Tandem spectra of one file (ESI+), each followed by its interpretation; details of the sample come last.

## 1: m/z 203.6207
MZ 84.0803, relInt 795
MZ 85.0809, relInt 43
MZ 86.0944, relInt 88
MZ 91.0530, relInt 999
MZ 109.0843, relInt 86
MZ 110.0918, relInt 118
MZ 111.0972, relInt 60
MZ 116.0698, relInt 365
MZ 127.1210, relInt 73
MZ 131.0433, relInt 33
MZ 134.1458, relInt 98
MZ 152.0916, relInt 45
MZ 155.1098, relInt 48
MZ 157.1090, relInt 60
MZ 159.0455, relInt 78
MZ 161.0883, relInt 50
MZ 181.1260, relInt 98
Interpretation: No annotation. Elutes at 2.2 min.

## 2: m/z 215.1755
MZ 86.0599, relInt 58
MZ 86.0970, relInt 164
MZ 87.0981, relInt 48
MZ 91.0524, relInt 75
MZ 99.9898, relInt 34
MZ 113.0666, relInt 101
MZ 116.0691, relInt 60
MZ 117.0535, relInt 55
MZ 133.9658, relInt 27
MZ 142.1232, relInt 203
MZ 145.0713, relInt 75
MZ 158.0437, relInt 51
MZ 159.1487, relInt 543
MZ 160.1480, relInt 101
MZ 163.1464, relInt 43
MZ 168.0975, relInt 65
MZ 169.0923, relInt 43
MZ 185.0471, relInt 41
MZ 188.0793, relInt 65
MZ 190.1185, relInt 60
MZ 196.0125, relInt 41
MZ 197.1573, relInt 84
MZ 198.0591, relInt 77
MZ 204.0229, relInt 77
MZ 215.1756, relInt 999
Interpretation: Likely formula C11H22N2O2 ([M+H]+, ion C11H23N2O2+). Elutes at 2.3 min.

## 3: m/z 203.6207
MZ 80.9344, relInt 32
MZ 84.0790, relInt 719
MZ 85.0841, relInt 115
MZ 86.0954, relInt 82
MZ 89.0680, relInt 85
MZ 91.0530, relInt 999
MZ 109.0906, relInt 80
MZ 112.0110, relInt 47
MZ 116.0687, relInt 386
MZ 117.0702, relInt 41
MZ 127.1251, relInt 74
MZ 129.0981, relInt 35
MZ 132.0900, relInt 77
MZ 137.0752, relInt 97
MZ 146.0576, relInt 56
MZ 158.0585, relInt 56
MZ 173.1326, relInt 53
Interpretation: Not annotated. Elutes at 2.3 min.

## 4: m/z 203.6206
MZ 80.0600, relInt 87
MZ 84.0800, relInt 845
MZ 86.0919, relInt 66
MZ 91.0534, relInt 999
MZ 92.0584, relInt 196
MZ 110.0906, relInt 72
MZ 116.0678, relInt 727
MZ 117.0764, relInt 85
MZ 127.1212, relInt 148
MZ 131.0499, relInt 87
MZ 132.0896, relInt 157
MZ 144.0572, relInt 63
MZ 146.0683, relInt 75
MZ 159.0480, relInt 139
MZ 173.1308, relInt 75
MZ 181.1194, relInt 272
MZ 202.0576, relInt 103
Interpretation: Unknown. Elutes at 2.3 min.

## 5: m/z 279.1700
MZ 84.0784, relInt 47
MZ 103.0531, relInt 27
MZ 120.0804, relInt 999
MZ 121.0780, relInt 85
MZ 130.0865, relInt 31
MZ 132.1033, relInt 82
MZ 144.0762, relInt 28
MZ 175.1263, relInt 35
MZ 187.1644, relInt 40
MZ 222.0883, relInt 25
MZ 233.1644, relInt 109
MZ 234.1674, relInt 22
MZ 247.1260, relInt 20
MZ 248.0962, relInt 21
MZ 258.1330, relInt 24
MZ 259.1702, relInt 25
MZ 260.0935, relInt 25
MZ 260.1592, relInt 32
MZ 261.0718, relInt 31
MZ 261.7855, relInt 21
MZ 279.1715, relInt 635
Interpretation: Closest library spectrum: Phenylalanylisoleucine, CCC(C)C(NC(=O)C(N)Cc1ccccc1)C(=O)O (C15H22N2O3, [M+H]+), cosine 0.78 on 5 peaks; too weak to name it. Ranked ion formulas (unconfirmed): C15H23N2O3+, score 0.67. If right, neutral C15H22N2O3, [M+H]+. Assuming C15H23N2O3+: fragment formulas: 233.1644 C14H21N2O+, 120.0804 C8H10N+. Losses from the precursor: CH2O2 to 233.1644. Elutes at 2.4 min.

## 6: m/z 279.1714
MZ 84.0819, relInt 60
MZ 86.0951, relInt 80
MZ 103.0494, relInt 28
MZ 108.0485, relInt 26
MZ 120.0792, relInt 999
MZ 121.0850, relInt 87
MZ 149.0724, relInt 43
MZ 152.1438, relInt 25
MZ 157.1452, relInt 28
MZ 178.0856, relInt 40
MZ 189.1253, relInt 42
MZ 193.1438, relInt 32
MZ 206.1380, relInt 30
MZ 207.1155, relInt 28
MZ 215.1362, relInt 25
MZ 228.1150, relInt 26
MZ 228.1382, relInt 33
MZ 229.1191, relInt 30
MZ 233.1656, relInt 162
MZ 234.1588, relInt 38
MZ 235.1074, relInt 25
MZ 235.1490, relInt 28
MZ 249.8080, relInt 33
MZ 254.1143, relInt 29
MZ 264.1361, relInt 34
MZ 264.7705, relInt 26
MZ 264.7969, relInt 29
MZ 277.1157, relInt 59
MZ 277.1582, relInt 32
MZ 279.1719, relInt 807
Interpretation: Losses from the precursor: CH2O2 to 233.1656. Small ions: 86.0951 C5H12N+. Elutes at 2.4 min.

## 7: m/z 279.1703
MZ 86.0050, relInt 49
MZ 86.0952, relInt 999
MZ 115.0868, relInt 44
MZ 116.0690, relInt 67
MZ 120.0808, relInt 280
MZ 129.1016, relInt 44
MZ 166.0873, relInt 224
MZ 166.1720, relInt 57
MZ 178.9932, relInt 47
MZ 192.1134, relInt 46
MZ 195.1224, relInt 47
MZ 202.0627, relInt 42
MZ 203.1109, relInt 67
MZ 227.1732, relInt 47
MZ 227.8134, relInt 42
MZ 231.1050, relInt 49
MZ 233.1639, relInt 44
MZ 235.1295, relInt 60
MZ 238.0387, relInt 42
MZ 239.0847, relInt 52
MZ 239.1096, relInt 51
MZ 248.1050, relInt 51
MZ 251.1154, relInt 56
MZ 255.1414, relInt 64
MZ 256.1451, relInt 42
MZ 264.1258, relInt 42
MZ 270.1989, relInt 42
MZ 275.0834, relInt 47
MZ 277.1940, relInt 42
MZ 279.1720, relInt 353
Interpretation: Tentatively H-Ile-Phe, CCC(C)C(N)C(=O)NC(Cc1ccccc1)C(=O)O or a related isomer (C15H22N2O3, [M+H]+). Likely class: Carboxylic acids and derivatives. Confidence 0.69. Elutes at 2.4 min.
Ranked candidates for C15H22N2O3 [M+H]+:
- H-Ile-Phe, CCC(C)C(N)C(=O)NC(Cc1ccccc1)C(=O)O, p=0.33
- H-Leu-Phe-OH, CC(C)CC(N)C(=O)NC(Cc1ccccc1)C(=O)O, p=0.22
- something else, p=0.45
Peaks:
- 86.0952 C5H12N+
- 115.0868 C5H11N2O+
- 120.0808 C8H10N+
- 129.1016 C6H13N2O+
- 233.1639 C14H21N2O+ loss of CH2O2
- 279.1720 precursor

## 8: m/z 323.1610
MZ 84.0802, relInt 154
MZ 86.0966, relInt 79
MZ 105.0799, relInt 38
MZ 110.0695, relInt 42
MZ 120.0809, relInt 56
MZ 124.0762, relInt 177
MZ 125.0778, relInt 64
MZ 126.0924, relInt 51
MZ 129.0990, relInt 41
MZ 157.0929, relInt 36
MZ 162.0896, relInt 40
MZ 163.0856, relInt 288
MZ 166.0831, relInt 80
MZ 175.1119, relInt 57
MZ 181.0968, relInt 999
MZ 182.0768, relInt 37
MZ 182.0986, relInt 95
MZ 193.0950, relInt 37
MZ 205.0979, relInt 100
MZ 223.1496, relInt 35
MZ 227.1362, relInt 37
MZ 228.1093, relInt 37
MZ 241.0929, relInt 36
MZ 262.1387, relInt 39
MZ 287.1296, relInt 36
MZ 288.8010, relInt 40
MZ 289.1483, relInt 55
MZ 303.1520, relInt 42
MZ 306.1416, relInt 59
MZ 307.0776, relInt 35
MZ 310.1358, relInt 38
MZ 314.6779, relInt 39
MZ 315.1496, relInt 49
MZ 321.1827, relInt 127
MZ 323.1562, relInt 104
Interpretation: Likely formula C16H22N2O5 ([M+H]+, ion C16H23N2O5+). A better scan would help confirm this. Confidence 0.71. Elutes at 2.4 min.
Peaks:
- 84.0802 C5H10N+
- 86.0966 C5H12N+
- 120.0809 C8H10N+
- 124.0762 C7H10NO+
- 163.0856 C9H11N2O+
- 175.1119 C12H15O+
- 181.0968 C9H13N2O2+
- 323.1562 precursor

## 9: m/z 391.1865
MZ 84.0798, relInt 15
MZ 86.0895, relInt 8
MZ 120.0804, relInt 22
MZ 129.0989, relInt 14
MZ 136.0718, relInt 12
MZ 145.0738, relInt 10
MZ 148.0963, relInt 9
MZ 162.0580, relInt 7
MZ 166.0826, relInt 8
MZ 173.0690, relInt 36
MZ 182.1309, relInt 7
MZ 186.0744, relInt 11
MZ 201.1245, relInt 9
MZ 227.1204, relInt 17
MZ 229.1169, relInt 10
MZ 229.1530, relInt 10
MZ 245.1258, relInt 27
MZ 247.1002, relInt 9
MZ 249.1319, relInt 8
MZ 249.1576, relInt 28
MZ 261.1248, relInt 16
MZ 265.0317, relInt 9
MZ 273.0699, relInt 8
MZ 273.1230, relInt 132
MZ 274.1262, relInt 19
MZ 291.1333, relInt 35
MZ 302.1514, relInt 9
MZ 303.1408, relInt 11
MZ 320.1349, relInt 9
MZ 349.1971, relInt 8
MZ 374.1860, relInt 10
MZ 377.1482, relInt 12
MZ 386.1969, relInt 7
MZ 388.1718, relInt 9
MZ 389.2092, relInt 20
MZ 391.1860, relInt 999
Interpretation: Small ions: 148.0963 C6H14NO3+, 120.0804 C8H10N+, 84.0798 C5H10N+. Possible markers: 120.0804 (phenylalanine immonium). Elutes at 2.4 min.

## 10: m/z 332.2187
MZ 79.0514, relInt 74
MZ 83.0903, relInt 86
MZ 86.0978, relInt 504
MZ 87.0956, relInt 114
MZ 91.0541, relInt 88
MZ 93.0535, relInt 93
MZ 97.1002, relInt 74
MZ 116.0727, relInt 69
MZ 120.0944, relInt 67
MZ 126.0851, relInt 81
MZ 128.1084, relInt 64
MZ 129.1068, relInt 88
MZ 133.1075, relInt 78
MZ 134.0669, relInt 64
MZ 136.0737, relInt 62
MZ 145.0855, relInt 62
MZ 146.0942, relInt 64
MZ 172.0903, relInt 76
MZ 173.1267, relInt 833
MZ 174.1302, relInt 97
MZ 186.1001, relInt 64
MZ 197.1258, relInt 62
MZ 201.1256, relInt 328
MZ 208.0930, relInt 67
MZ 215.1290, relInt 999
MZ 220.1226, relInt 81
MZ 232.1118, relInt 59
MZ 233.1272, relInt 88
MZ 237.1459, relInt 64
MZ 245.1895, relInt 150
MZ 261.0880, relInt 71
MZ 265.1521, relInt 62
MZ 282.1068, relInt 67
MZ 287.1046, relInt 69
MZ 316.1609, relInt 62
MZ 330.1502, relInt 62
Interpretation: Ion formula probably C15H30N3O5+. A better scan would help confirm this. Elutes at 2.5 min.

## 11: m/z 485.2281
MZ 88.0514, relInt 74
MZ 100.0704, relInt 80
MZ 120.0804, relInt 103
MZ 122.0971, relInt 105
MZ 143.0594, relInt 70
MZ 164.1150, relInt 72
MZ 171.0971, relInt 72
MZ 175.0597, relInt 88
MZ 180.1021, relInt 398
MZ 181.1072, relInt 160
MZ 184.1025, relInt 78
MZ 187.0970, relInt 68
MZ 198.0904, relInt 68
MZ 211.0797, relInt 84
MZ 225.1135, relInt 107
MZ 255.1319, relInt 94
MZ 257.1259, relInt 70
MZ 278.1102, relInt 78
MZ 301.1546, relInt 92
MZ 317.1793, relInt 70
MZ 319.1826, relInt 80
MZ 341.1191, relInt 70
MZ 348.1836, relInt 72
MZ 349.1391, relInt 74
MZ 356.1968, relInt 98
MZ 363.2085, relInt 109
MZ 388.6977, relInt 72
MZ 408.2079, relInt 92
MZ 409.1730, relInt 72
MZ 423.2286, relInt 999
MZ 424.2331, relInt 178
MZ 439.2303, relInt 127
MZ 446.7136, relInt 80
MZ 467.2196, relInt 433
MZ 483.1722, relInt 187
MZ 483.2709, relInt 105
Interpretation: Small ions: 143.0594 C9H7N2+, 120.0804 C8H10N+. Elutes at 2.5 min.

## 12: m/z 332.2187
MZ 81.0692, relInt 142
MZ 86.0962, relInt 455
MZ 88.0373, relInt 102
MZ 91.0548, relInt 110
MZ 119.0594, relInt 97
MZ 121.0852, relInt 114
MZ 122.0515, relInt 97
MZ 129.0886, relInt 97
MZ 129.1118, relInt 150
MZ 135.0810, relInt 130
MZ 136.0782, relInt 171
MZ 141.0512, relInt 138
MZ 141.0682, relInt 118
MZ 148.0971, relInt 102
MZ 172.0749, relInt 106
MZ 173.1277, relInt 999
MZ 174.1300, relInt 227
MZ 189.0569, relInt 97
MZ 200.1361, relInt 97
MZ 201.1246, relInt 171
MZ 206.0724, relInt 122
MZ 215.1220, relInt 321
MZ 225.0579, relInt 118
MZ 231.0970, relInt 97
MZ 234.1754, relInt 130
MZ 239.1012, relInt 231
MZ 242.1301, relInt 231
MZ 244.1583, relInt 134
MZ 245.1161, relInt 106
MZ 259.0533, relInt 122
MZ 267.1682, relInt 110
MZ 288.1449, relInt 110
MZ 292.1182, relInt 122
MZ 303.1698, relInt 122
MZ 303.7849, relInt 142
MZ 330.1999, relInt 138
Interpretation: Ion formula probably C15H30N3O5+. A better scan would help confirm this. Elutes at 2.5 min.

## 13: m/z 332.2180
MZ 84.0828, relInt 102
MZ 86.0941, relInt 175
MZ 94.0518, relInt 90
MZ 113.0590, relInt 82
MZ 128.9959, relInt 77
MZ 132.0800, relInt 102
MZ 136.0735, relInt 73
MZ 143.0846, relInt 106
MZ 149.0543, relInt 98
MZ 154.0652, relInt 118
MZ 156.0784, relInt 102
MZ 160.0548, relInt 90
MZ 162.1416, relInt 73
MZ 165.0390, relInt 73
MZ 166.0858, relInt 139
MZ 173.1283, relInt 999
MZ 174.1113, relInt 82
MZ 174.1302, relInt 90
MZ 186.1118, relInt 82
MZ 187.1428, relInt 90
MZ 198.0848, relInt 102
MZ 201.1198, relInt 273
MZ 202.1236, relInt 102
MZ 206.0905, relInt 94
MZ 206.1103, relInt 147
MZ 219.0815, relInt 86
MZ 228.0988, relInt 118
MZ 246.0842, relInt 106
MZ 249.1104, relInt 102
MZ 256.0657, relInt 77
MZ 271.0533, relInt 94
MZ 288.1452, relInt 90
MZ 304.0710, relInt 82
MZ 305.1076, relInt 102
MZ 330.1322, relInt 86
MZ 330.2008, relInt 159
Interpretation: Ion formula probably C15H30N3O5+. Confidence 0.55. Elutes at 2.5 min.
Ranked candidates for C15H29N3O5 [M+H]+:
- Ser-Leu-Leu, CC(C)CC(NC(=O)C(CC(C)C)NC(=O)C(N)CO)C(=O)O, p=0.22
- Ser-Ile-Ile, CCC(C)C(NC(=O)C(NC(=O)C(N)CO)C(C)CC)C(=O)O, p=0.09
- Thr-Val-Leu, CC(C)CC(NC(=O)C(NC(=O)C(N)C(C)O)C(C)C)C(=O)O, p=0.08
- Ser-Ile-Leu, CCC(C)C(NC(=O)C(N)CO)C(=O)NC(CC(C)C)C(=O)O, p=0.05
- Ser-Leu-Ile, CCC(C)C(NC(=O)C(CC(C)C)NC(=O)C(N)CO)C(=O)O, p=0.03
- something else, p=0.53
Peaks:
- 113.0590 C6H9O2+
- 132.0800 C9H10N+
- 143.0846 C11H11+
- 149.0543 C4H9N2O4+
- 154.0652 C11H8N+
- 166.0858 C9H12NO2+
- 173.1283 C8H17N2O2+
- 174.1113 C8H16NO3+
- 186.1118 C9H16NO3+
- 187.1428 C9H19N2O2+
- 228.0988 C11H16O5+•

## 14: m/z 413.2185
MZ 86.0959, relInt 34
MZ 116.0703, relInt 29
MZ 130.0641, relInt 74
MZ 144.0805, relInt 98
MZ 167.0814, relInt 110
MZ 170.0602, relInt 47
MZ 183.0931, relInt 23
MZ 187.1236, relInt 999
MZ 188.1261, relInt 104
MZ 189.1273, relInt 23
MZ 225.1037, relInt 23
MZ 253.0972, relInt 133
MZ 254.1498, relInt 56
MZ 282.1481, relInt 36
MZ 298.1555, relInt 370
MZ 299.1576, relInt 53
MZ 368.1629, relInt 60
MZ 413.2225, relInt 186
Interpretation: Ion formula probably C22H29N4O4+. Elutes at 2.5 min.

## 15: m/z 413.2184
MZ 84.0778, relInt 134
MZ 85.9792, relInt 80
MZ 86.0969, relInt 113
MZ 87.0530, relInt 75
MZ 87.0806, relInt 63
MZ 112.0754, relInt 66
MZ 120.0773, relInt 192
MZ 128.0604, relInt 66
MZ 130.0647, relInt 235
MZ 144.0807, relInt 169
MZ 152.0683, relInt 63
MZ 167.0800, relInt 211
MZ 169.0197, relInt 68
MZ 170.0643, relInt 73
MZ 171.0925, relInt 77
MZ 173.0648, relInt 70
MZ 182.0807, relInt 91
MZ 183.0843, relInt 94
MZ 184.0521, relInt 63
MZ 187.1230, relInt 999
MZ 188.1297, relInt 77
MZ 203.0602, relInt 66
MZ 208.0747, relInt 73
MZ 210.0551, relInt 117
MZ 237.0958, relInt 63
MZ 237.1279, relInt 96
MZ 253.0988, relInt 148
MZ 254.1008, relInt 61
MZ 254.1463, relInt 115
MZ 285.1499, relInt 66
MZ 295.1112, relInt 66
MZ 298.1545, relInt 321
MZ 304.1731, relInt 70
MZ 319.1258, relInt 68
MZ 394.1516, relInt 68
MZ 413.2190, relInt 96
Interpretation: Ion formula probably C22H29N4O4+. Confidence 0.53. Elutes at 2.5 min.
Peaks:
- 86.0969 C5H12N+
- 87.0806 C5H11O+
- 112.0754 C6H10NO+
- 130.0647 C9H8N+
- 144.0807 C10H10N+
- 167.0800 C8H11N2O2+
- 182.0807 C9H12NO3+
- 187.1230 C12H15N2+
- 208.0747 C14H10NO+
- 210.0551 C13H8NO2+
- 237.1279 C17H17O+
- 253.0988 C20H13+
- 298.1545 C17H20N3O2+
- 413.2190 precursor

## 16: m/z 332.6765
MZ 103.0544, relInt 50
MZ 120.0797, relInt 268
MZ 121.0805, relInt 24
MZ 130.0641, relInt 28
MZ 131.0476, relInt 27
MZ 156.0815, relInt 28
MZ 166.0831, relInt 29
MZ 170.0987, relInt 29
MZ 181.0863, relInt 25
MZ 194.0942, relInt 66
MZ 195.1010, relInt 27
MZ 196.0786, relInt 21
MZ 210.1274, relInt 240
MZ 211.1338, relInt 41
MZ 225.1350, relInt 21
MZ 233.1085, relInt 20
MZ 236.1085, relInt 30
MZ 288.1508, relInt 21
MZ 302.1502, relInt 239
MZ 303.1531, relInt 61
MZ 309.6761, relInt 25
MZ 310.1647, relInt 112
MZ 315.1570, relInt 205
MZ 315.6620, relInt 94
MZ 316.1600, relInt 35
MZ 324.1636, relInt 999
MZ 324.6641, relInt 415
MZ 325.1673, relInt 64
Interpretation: Small ions: 120.0797 C8H10N+, 103.0544 C8H7+. Possible markers: 120.0797 (phenylalanine immonium). Elutes at 2.6 min.

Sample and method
Organism or sample type: Homo sapiens
MS platform: maXis
Clinical group: healthy
Method: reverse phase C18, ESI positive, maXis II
Material: feces
Extract: methanol-water (1:1)
Project: twin study
MassIVE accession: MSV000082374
